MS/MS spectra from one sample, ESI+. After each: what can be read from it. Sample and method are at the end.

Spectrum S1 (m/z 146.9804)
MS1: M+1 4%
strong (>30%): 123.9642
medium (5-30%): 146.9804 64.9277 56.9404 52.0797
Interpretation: Likely inorganic or metal-containing ion. Estimated probability 0.65. tR 16.3 min. Collision energy 30.

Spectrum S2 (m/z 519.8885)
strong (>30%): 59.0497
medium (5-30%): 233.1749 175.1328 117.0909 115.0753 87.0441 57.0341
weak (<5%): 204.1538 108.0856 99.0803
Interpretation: By mass alone: 117.0909 C6H13O2+, 115.0753 C6H11O2+, 87.0441 C4H7O2+, 59.0497 C3H7O+, 57.0341 C3H5O+. Formula: undetermined. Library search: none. The spectrum may be mixed. tR 14.9 min. Collision energy 30.

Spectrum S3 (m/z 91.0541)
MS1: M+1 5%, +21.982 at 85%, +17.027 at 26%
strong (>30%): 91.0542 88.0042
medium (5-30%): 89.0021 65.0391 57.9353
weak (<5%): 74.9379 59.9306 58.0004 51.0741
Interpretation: Tentative composition C7H7+. tR 19.7 min. Collision energy 30.

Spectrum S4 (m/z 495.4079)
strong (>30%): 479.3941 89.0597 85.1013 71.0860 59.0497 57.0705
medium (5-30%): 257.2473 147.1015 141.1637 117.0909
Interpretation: Ion C26H56NO7+, likely [M+NH4]+ of C26H52O7; structure open. The selected precursor is its M+1 isotope peak. Estimated probability 0.72. tR 15.1 min. Collision energy 30.

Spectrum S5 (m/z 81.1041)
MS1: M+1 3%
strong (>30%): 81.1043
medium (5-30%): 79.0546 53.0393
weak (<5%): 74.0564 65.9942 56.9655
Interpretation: Formula: undetermined. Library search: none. tR 19.4 min. Collision energy 30.

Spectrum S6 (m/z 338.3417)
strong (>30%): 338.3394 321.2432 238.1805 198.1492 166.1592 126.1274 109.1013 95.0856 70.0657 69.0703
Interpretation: The ion is C22H44NO+. Estimated probability 1.00. The spectrum may be mixed. tR 14.8 min. Collision energy 30.
Peak assignments: 69.0703 = C5H9+; 70.0657 = C4H8N+; 95.0856 = C7H11+; 109.1013 = C8H13+; 126.1274 = C8H16N+; 166.1592 = C11H20N+; 338.3394 = C22H44NO+ precursor

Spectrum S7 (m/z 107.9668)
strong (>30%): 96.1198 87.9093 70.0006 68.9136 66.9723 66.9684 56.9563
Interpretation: Likely inorganic or metal-containing ion. Estimated probability 0.65. tR 18.0 min. Collision energy 30.

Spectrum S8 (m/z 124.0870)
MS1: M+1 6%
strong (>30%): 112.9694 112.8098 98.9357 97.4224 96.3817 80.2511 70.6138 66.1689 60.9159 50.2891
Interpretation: Tentative composition C6H10N3+. Much of the strong signal is not assigned to this ion. tR 17.8 min. Collision energy 30.

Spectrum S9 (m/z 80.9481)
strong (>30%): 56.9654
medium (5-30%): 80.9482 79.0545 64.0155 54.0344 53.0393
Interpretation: Formula: undetermined. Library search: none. The spectrum may be mixed. tR 18.1 min. Collision energy 30.

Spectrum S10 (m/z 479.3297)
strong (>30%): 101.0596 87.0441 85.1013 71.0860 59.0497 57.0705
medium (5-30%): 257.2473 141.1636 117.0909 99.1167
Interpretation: By mass alone: 141.1636 C10H21+, 117.0909 C6H13O2+, 101.0596 C5H9O2+, 99.1167 C7H15+, 87.0441 C4H7O2+, 85.1013 C6H13+, 71.0860 C5H11+, 59.0497 C3H7O+, 57.0705 C4H9+. Formula: undetermined. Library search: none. The spectrum may be mixed. tR 14.7 min. Collision energy 30.

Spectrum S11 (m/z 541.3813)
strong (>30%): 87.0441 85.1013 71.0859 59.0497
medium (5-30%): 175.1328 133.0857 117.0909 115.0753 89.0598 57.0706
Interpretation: By mass alone: 117.0909 C6H13O2+, 115.0753 C6H11O2+, 89.0598 C4H9O2+, 87.0441 C4H7O2+, 85.1013 C6H13+, 71.0859 C5H11+, 59.0497 C3H7O+, 57.0706 C4H9+. Formula: undetermined. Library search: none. The spectrum may be mixed. tR 14.9 min. Collision energy 30.

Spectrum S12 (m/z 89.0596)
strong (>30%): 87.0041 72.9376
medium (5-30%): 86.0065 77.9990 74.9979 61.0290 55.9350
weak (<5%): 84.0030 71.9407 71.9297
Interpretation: Ion C4H9O2+, likely [M+H]+ of C4H8O2; structure open. Much of the strong signal is not assigned to this ion. The spectrum may be mixed. tR 18.2 min. Collision energy 30.

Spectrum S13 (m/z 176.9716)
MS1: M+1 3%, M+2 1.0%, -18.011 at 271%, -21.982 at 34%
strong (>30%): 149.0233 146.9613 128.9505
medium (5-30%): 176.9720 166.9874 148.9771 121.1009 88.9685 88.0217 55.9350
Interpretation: Likely inorganic or metal-containing ion. Estimated probability 0.80. tR 19.7 min. Collision energy 30.

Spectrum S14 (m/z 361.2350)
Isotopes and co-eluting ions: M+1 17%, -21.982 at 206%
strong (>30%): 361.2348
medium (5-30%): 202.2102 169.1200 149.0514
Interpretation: Tentative composition C20H34NaO4+. tR 14.8 min. Collision energy 30.

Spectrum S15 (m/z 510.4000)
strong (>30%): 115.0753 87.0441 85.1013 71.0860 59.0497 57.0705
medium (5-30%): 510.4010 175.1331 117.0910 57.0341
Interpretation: Ion C26H56NO8+, likely [M+NH4]+ of C26H52O8; structure open. Estimated probability 0.73. The spectrum may be mixed. tR 14.9 min. Collision energy 30.
Peak assignments: 57.0341 = C3H5O+; 57.0705 = C4H9+; 59.0497 = C3H7O+; 71.0860 = C5H11+; 85.1013 = C6H13+; 87.0441 = C4H7O2+; 115.0753 = C6H11O2+; 117.0910 = C6H13O2+; 175.1331 = C9H19O3+; 510.4010 = C26H56NO8+ precursor

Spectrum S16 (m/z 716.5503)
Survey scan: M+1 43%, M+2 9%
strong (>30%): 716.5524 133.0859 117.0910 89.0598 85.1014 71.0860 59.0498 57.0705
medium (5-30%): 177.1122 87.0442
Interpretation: Ion C36H78NO12+, likely [M+NH4]+ of C36H74O12; structure open. Estimated probability 0.83. tR 14.8 min. Collision energy 30.
Ranked candidates for C36H74O12 [M+NH4]+: CCCCCCCCCCOCC(C)OCC(C)OCC(C)OCC(C)OCCOCCOCCOCCOCCOCCOCCO (in silico), p=16%; other, p=84%
Peak assignments: 57.0705 = C4H9+; 59.0498 = C3H7O+; 71.0860 = C5H11+; 85.1014 = C6H13+; 87.0442 = C4H7O2+; 89.0598 = C4H9O2+; 117.0910 = C6H13O2+; 177.1122 = C8H17O4+; 716.5524 = C36H78NO12+ precursor

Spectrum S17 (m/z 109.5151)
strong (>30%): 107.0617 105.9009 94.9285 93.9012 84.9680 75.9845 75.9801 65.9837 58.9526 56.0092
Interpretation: Likely inorganic or metal-containing ion. Estimated probability 0.65. The spectrum may be mixed. tR 18.2 min. Collision energy 30.

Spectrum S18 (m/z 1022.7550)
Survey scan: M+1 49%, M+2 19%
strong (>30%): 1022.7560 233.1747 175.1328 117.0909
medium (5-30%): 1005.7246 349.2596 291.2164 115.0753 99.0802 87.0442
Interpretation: Tentatively CC(O)COC(C)COC(C)COC(C)COC(C)COC(C)COC(C)COC(C)COC(C)COC(C)COC(C)COC(C)COC(C)COC(C)COC(C)COC(C)COC(C)CO (C51H104O18, [M+NH4]+). Estimated probability 0.59. tR 14.9 min. Collision energy 30.
Ranked candidates for C51H104O18 [M+NH4]+: CC(O)COC(C)COC(C)COC(C)COC(C)COC(C)COC(C)COC(C)COC(C)COC(C)COC(C)COC(C)COC(C)COC(C)COC(C)COC(C)COC(C)CO, p=59%; other, p=41%
Peak assignments: 87.0442 = C4H7O2+; 99.0802 = C6H11O+; 115.0753 = C6H11O2+; 117.0909 = C6H13O2+; 175.1328 = C9H19O3+; 233.1747 = C12H25O4+; 291.2164 = C15H31O5+; 349.2596 = C18H37O6+; 1022.7560 = C51H108NO18+ precursor

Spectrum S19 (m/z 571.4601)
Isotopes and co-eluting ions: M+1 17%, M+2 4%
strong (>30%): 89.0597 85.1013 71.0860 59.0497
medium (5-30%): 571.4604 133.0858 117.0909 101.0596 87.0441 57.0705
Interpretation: Ion C29H64NO9+, likely [M+NH4]+ of C29H60O9; structure open. The selected precursor is its M+1 isotope peak. Estimated probability 0.90. tR 14.4 min. Collision energy 30.

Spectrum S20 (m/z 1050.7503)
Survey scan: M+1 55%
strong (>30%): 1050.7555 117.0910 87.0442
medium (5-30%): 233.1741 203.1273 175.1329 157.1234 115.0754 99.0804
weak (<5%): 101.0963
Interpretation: By mass alone: 117.0910 C6H13O2+, 115.0754 C6H11O2+, 99.0804 C6H11O+, 87.0442 C4H7O2+. Formula: undetermined. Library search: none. tR 15.3 min. Collision energy 30.

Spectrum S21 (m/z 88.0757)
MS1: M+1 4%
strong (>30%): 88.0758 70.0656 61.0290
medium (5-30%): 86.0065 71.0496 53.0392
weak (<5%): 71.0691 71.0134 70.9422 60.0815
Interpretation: Ion C4H10NO+, likely [M+H]+ of C4H9NO; structure open. Estimated probability 0.80. tR 19.8 min. Collision energy 30.
Ranked candidates for C4H9NO [M+H]+: 1-ethylaziridin-2-ol, CCN1CC1O, p=3%; 1-(ethylamino)ethenol, C=C(O)NCC, p=3%; 2-methylazetidin-2-ol, CC1(O)CCN1, p=3%; 2-aminobut-3-en-2-ol, C=CC(C)(N)O, p=3%; other, p=88%
Peak assignments: 53.0392 = C4H5+ (loss of H2O + NH3); 70.0656 = C4H8N+ (loss of H2O); 71.0496 = C4H7O+ (loss of NH3); 88.0758 = C4H10NO+ precursor

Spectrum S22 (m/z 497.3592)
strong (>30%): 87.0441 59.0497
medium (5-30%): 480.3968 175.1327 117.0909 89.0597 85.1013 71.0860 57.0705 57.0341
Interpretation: By mass alone: 117.0909 C6H13O2+, 89.0597 C4H9O2+, 87.0441 C4H7O2+, 85.1013 C6H13+, 71.0860 C5H11+, 59.0497 C3H7O+, 57.0705 C4H9+, 57.0341 C3H5O+. Possible markers: 89.0597 (polyethylene glycol unit). Ranked ion formulas (unconfirmed): C25H54O7P+ (score 0.42, explains 79%); C30H50NaO4+ (score 0.19, explains 76%); C27H49N2O6+ (score 0.16, explains 76%). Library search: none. The spectrum may be mixed. tR 15.0 min. Collision energy 30.

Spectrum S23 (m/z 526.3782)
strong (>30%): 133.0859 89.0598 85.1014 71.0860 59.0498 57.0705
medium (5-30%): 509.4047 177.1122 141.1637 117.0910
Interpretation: By mass alone: 141.1637 C10H21+, 117.0910 C6H13O2+, 89.0598 C4H9O2+, 85.1014 C6H13+, 71.0860 C5H11+, 59.0498 C3H7O+, 57.0705 C4H9+. Possible markers: 89.0598 (polyethylene glycol unit). Formula: undetermined. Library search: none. The spectrum may be mixed. tR 14.7 min. Collision energy 30.

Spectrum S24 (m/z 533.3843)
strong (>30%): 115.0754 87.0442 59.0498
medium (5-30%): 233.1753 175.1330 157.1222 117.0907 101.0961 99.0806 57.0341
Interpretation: By mass alone: 157.1222 C9H17O2+, 115.0754 C6H11O2+, 101.0961 C6H13O+, 99.0806 C6H11O+, 87.0442 C4H7O2+, 59.0498 C3H7O+, 57.0341 C3H5O+. Formula: undetermined. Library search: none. tR 15.3 min. Collision energy 30.

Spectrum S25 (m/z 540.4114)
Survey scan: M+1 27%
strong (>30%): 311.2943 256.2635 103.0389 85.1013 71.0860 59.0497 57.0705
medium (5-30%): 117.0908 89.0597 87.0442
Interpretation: Tentative composition C27H58NO9+. Estimated probability 0.54. tR 14.5 min. Collision energy 30.
Peak assignments: 57.0705 = C4H9+; 59.0497 = C3H7O+; 71.0860 = C5H11+; 85.1013 = C6H13+; 87.0442 = C4H7O2+; 89.0597 = C4H9O2+; 103.0389 = C4H7O3+; 117.0908 = C6H13O2+; 256.2635 = C16H34NO+

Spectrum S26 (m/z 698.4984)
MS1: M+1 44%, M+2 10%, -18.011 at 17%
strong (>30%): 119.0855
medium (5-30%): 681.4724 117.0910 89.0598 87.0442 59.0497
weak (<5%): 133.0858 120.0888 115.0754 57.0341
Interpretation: Tentative composition C42H68NO7+. A better scan would help confirm this. Estimated probability 0.71. tR 15.0 min. Collision energy 30.
Ranked candidates for C42H64O7 [M+NH4]+: CCCCCCCCCCCCCCCCCC(=O)OCC(O)C1OC(c2ccc(C)c(C)c2)OC2COC(c3ccc(C)c(C)c3)OC21, p=21%; other, p=79%
Peak assignments: 57.0341 = C3H5O+; 59.0497 = C3H7O+; 87.0442 = C4H7O2+; 117.0910 = C6H13O2+; 119.0855 = C9H11+; 681.4724 = C42H65O7+ (loss of NH3)

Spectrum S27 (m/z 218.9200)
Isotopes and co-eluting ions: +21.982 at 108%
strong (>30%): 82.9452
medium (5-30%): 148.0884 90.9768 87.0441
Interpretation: Likely inorganic or metal-containing ion. Estimated probability 0.65. tR 18.1 min. Collision energy 30.

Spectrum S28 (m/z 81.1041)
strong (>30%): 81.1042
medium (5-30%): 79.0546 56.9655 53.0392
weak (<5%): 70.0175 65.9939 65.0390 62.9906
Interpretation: Formula: undetermined. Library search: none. The spectrum may be mixed. tR 20.0 min. Collision energy 30.

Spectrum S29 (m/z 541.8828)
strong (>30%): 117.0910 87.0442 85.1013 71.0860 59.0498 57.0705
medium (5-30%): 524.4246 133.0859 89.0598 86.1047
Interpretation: By mass alone: 117.0910 C6H13O2+, 89.0598 C4H9O2+, 87.0442 C4H7O2+, 85.1013 C6H13+, 71.0860 C5H11+, 59.0498 C3H7O+, 57.0705 C4H9+. Possible markers: 89.0598 (polyethylene glycol unit). Formula: undetermined. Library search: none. The spectrum may be mixed. tR 15.1 min. Collision energy 30.

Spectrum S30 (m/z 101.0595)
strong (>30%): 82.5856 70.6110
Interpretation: Tentative composition C5H9O2+. May be an in-source fragment. Much of the strong signal is not assigned to this ion. The spectrum may be mixed. tR 18.6 min. Collision energy 30.

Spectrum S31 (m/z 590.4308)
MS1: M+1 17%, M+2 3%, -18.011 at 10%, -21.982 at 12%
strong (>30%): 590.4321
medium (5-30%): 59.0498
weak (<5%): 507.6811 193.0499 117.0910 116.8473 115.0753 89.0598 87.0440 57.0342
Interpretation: By mass alone: 117.0910 C6H13O2+, 115.0753 C6H11O2+, 89.0598 C4H9O2+, 87.0440 C4H7O2+, 59.0498 C3H7O+, 57.0342 C3H5O+. Possible markers: 89.0598 (polyethylene glycol unit). Ranked ion formulas (unconfirmed): C37H56N3O3+ (score 0.19, explains 68%). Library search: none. tR 15.0 min. Collision energy 30.

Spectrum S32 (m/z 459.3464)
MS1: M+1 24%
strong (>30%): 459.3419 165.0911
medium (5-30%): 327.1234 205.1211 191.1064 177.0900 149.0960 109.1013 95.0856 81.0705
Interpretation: Ion C29H47O4+, likely [M+H]+ of C29H46O4; structure open. Estimated probability 0.84. tR 14.9 min. Collision energy 30.
Ranked candidates for C29H46O4 [M+H]+: CC(=CCCC(C)CCCC(C)CCCC1(C)CCc2c(C)c(O)c(C)c(C)c2O1)C(=O)O (in silico), p=9%; Cc1c(C)c2c(c(C=O)c1O)CCC(C)(C(=O)CCC(C)CCCC(C)CCCC(C)C)O2, p=7%; Cc1c(C)c2c(c(C)c1OCCCCC(=O)O)CCC(C)(C=CCC(C)CCCC(C)C)O2, p=4%; other, p=80%
Peak assignments: 81.0705 = C6H9+; 95.0856 = C7H11+; 109.1013 = C8H13+; 149.0960 = C10H13O+; 165.0911 = C10H13O2+; 191.1064 = C12H15O2+; 459.3419 = C29H47O4+ precursor

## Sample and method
Acquired on: Thermo Scientific Q Exactive Plus
MassIVE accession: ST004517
